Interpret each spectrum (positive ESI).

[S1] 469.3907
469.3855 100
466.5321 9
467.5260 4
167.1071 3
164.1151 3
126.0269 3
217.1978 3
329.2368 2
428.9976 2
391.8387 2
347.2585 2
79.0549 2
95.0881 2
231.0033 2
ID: By mass alone: 167.1071 C10H15O2+, 79.0549 C6H7+. Formula: undetermined. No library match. It comes off at 514 s.

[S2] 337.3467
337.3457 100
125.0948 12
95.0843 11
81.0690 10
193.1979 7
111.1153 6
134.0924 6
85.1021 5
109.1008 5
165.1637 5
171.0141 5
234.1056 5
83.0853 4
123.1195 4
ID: Best ion formula, uncertain: C23H45O+. This scan alone may not settle the call. It comes off at 519 s.

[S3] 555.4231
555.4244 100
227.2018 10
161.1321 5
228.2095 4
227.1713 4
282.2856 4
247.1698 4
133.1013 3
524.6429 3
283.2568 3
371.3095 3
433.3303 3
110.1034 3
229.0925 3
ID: Ion formula C30H60NaO7+; adduct and structure open. This scan alone may not settle the call. It comes off at 519 s.

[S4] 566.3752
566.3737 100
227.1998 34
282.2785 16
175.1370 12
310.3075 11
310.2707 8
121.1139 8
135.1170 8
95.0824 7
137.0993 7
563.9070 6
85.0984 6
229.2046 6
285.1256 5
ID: By mass alone: 135.1170 C10H15+. Formula: undetermined. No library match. It comes off at 519 s.

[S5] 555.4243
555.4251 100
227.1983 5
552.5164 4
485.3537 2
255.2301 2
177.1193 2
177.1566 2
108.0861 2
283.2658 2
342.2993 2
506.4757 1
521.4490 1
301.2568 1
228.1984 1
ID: Ion formula C30H60NaO7+; adduct and structure open. This scan alone may not settle the call. It comes off at 520 s.

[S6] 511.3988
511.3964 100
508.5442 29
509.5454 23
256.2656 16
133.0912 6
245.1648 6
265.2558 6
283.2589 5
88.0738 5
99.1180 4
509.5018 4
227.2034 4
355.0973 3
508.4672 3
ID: Best ion formula, uncertain: C28H56NaO6+. This scan alone may not settle the call. It comes off at 520 s.

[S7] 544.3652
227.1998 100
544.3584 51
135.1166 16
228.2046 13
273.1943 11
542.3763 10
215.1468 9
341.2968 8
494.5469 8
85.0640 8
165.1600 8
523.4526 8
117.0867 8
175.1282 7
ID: By mass alone: 135.1166 C10H15+. Formula: undetermined. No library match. It comes off at 521 s.

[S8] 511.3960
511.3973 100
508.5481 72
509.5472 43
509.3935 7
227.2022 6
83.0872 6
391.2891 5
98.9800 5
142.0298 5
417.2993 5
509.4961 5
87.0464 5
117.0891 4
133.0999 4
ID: Best ion formula, uncertain: C28H56NaO6+. This scan alone may not settle the call. Much of the strong signal is not assigned to this ion. It comes off at 522 s.

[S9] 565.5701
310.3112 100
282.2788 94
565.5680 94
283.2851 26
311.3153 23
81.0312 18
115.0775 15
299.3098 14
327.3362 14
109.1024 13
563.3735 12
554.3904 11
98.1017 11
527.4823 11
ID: [M+H]+ of C36H72N2O2; a weak lead is N-[2-(hexadecanoylamino)ethyl]octadecanamide, CCCCCCCCCCCCCCCCCC(=O)NCCNC(=O)CCCCCCCCCCCCCCC or something close to it. This scan alone may not settle the call. (p = 0.68). It comes off at 530 s.
Ranked candidates for C36H72N2O2 [M+H]+: N-[2-(hexadecanoylamino)ethyl]octadecanamide, CCCCCCCCCCCCCCCCCC(=O)NCCNC(=O)CCCCCCCCCCCCCCC 68%; something else 32%

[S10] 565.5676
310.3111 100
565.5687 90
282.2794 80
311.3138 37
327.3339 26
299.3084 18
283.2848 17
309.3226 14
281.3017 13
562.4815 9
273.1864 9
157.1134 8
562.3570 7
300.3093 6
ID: Best ion formula, uncertain: C36H73N2O2+. Likely class: Fatty Acyls. (p = 0.59). It comes off at 531 s.
Ranked candidates for C36H72N2O2 [M+H]+: N-[4-(hexadecanoylamino)butyl]hexadecanamide, CCCCCCCCCCCCCCCC(=O)NCCCCNC(=O)CCCCCCCCCCCCCCC 19%; N-[2-(hexadecanoylamino)ethyl]octadecanamide, CCCCCCCCCCCCCCCCCC(=O)NCCNC(=O)CCCCCCCCCCCCCCC 14%; something else 67%

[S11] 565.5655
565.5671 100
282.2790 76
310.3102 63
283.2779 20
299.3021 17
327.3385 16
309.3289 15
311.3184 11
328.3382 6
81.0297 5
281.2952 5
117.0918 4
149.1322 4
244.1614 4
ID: [M+H]+ of C36H72N2O2; a weak lead is N-[2-(hexadecanoylamino)ethyl]octadecanamide, CCCCCCCCCCCCCCCCCC(=O)NCCNC(=O)CCCCCCCCCCCCCCC or something close to it. This scan alone may not settle the call. (p = 0.69). It comes off at 532 s.
Ranked candidates for C36H72N2O2 [M+H]+: N-[2-(hexadecanoylamino)ethyl]octadecanamide, CCCCCCCCCCCCCCCCCC(=O)NCCNC(=O)CCCCCCCCCCCCCCC 69%; something else 31%

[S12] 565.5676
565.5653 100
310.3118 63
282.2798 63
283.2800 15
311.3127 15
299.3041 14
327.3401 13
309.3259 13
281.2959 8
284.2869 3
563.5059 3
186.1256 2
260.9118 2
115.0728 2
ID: Likely N-[2-(hexadecanoylamino)ethyl]octadecanamide, CCCCCCCCCCCCCCCCCC(=O)NCCNC(=O)CCCCCCCCCCCCCCC or a close isomer (C36H72N2O2, [M+H]+). Likely class: Fatty Acyls. This scan alone may not settle the call. (p = 0.74). It comes off at 534 s.
Ranked candidates for C36H72N2O2 [M+H]+: N-[2-(hexadecanoylamino)ethyl]octadecanamide, CCCCCCCCCCCCCCCCCC(=O)NCCNC(=O)CCCCCCCCCCCCCCC 74%; something else 26%

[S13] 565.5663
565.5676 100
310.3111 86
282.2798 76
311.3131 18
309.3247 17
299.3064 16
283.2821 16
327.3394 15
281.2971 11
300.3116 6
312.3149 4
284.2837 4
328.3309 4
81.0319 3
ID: Likely N-[2-(hexadecanoylamino)ethyl]octadecanamide, CCCCCCCCCCCCCCCCCC(=O)NCCNC(=O)CCCCCCCCCCCCCCC or a close isomer (C36H72N2O2, [M+H]+). (p = 0.72). It comes off at 535 s.
Ranked candidates for C36H72N2O2 [M+H]+: N-[2-(hexadecanoylamino)ethyl]octadecanamide, CCCCCCCCCCCCCCCCCC(=O)NCCNC(=O)CCCCCCCCCCCCCCC 72%; something else 28%

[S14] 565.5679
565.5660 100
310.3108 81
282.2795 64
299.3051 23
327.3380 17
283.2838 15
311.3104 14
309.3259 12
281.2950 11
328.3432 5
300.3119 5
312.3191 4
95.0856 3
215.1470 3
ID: Assigned ions: 310.3108 C20H40NO+, 299.3051 C18H39N2O+, 282.2795 C18H36NO+. Likely N-[2-(hexadecanoylamino)ethyl]octadecanamide, CCCCCCCCCCCCCCCCCC(=O)NCCNC(=O)CCCCCCCCCCCCCCC or a close isomer (C36H72N2O2, [M+H]+). (p = 0.72). It comes off at 536 s.
Ranked candidates for C36H72N2O2 [M+H]+: N-[2-(hexadecanoylamino)ethyl]octadecanamide, CCCCCCCCCCCCCCCCCC(=O)NCCNC(=O)CCCCCCCCCCCCCCC 72%; something else 28%

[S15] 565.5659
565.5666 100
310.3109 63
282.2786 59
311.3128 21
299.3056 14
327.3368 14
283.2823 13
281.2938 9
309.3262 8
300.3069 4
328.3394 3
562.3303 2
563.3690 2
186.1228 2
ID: Likely N-[2-(hexadecanoylamino)ethyl]octadecanamide, CCCCCCCCCCCCCCCCCC(=O)NCCNC(=O)CCCCCCCCCCCCCCC or a close isomer (C36H72N2O2, [M+H]+). Likely class: Fatty Acyls. (p = 0.73). It comes off at 537 s.
Ranked candidates for C36H72N2O2 [M+H]+: N-[2-(hexadecanoylamino)ethyl]octadecanamide, CCCCCCCCCCCCCCCCCC(=O)NCCNC(=O)CCCCCCCCCCCCCCC 73%; something else 27%

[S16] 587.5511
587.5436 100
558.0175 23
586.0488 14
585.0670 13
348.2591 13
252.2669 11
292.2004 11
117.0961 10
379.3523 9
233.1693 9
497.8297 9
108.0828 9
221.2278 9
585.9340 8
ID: Best ion formula, uncertain: C36H72N2NaO2+. This ion alone may not settle the call. It comes off at 537 s.

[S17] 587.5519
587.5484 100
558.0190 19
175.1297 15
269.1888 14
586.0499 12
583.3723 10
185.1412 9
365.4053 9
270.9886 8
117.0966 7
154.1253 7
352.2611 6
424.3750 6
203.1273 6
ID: Best ion formula, uncertain: C36H72N2NaO2+. This ion alone may not settle the call. It comes off at 538 s.

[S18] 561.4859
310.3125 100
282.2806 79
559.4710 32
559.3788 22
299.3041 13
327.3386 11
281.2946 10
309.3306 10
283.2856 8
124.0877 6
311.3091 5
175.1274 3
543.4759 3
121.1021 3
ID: Best ion formula, uncertain: C36H65O4+. This scan alone may not settle the call. Much of the strong signal is not assigned to this ion. It comes off at 539 s.

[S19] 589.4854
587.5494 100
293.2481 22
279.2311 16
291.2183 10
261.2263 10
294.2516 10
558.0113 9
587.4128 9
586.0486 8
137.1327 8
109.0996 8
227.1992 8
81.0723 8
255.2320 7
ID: Best ion formula, uncertain: C37H65O5+. This scan alone may not settle the call. Much of the strong signal is not assigned to this ion. It comes off at 542 s.

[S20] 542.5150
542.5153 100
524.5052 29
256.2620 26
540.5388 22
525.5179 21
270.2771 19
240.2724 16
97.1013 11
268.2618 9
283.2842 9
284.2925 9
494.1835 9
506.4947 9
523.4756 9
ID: Losses from the precursor: H2O to 524.5052, 2 H2O to 506.4947. Best ion formula, uncertain: C33H68NO4+. It comes off at 543 s.

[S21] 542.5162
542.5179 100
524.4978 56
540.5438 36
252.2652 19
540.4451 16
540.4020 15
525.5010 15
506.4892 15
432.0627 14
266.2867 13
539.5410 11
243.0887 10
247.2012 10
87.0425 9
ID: Formula: undetermined. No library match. It comes off at 545 s.

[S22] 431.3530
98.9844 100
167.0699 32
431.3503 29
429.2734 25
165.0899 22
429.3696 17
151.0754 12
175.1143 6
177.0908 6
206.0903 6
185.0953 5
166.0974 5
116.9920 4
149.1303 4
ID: Best ion formula, uncertain: C28H47O3+. This scan alone may not settle the call. Much of the strong signal is not assigned to this ion. It comes off at 545 s.

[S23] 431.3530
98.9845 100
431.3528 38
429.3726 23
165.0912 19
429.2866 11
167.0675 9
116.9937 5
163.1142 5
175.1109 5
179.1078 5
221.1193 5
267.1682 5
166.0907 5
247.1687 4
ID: Best ion formula, uncertain: C28H47O3+. This scan alone may not settle the call. Much of the strong signal is not assigned to this ion. It comes off at 547 s.

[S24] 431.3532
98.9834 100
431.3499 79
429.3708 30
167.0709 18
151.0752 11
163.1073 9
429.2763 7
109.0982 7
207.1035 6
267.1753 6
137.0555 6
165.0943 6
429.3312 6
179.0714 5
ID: Ion formula C28H47O3+; adduct and structure open. This scan alone may not settle the call. Much of the strong signal is not assigned to this ion. It comes off at 548 s.

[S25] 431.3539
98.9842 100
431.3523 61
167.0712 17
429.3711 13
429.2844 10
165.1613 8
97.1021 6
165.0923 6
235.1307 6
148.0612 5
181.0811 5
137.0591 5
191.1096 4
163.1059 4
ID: Best ion formula, uncertain: C28H47O3+. This scan alone may not settle the call. Much of the strong signal is not assigned to this ion. It comes off at 548 s.

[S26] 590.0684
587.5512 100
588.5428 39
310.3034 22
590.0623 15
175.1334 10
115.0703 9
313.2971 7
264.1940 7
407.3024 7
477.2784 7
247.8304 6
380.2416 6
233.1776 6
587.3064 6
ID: Likely inorganic or metal-containing ion. This scan alone may not settle the call. (p = 0.78). It comes off at 549 s.

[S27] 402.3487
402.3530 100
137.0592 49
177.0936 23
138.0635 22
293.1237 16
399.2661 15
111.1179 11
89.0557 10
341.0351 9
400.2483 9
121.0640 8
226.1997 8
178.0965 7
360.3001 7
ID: Losses from the precursor: C3H6 to 360.3001. Formula: undetermined. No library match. It comes off at 549 s.

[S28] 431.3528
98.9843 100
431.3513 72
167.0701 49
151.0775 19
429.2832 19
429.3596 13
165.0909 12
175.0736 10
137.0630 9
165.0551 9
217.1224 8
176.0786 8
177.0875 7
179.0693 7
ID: Best ion formula, uncertain: C28H47O3+. This scan alone may not settle the call. Much of the strong signal is not assigned to this ion. It comes off at 550 s.

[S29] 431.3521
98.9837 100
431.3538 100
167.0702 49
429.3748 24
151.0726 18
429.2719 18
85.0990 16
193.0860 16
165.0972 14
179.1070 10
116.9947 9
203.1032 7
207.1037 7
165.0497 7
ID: Main product ions: 193.0860 C11H13O3+, 179.1070 C11H15O2+, 167.0702 C9H11O3+. Best ion formula, uncertain: C28H47O3+. Much of the strong signal is not assigned to this ion. It comes off at 551 s.

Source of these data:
Organism: Homo sapiens
Acquired on: maXis
Study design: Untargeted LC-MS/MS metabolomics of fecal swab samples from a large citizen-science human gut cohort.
Material: feces
Clinical group: unhealthy (not otherwise specified)
Extract: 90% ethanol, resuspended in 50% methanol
Title: AmericanGut3K dataset
Tags: Fecal
MassIVE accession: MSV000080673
